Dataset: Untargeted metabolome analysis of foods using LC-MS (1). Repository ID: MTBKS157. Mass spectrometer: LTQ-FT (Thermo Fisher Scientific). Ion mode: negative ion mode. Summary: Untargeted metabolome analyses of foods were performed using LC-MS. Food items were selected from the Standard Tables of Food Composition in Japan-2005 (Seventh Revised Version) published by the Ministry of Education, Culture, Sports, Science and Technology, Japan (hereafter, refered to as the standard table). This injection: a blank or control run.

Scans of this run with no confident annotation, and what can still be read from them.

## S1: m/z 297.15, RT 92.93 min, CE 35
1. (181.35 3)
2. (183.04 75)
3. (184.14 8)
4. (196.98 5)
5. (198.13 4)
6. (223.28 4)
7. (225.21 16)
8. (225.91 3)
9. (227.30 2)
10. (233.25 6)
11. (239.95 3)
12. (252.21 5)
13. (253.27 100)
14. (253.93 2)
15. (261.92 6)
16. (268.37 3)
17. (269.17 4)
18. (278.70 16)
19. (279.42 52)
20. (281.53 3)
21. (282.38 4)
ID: Best ion formula, uncertain: C16H25O3S-. The call may need more than this one scan. The spectrum may be mixed.

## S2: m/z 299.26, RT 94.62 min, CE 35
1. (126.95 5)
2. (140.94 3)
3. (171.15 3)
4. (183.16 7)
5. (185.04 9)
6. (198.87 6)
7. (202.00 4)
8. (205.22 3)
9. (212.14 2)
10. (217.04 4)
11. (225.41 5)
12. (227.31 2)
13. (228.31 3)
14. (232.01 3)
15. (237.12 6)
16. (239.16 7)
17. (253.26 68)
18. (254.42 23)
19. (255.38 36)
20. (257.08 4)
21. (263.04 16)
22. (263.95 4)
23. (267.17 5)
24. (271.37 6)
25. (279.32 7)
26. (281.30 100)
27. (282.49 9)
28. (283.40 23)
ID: Best ion formula, uncertain: C18H35O3-. The call may need more than this one scan.

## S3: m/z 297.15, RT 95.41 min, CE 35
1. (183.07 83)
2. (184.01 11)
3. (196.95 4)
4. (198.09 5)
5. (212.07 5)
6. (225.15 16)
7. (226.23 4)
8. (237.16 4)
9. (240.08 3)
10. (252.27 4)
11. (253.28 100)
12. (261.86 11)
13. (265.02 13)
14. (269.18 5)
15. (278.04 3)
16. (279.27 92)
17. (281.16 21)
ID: Best ion formula, uncertain: C16H25O3S-. The call may need more than this one scan. The spectrum may be mixed.

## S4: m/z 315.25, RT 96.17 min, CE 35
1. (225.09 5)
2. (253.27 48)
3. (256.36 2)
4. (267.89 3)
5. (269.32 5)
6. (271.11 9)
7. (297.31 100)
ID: Best ion formula, uncertain: C18H35O4-. The call may need more than this one scan.

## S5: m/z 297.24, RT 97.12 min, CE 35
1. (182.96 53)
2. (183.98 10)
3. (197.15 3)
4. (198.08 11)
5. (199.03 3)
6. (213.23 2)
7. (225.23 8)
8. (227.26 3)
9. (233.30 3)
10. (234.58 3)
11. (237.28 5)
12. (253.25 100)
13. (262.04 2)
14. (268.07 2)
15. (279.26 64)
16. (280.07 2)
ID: Best ion formula, uncertain: C18H33O3-. The call may need more than this one scan.

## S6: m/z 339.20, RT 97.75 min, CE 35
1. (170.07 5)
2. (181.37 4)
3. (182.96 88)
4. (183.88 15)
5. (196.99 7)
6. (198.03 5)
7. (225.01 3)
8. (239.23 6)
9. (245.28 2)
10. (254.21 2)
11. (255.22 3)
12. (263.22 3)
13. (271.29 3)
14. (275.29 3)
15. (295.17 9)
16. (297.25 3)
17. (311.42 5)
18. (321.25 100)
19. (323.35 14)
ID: Best ion formula, uncertain: C19H31O3S-. The call may need more than this one scan. The spectrum may be mixed.

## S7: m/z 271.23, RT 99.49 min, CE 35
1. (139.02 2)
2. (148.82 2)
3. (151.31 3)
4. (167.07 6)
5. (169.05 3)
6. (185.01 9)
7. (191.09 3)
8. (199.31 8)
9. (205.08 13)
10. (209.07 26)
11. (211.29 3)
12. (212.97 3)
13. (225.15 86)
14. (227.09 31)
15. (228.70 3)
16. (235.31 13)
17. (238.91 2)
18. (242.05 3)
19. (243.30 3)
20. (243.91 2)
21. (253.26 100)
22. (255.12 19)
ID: Best ion formula, uncertain: C16H31O3-. The call may need more than this one scan.

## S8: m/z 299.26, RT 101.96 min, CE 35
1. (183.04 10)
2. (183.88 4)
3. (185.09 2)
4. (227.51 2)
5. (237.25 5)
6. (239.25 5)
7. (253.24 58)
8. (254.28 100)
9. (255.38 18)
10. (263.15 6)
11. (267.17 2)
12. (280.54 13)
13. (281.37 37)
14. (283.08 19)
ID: Best ion formula, uncertain: C18H35O3-. A better scan would help confirm this.
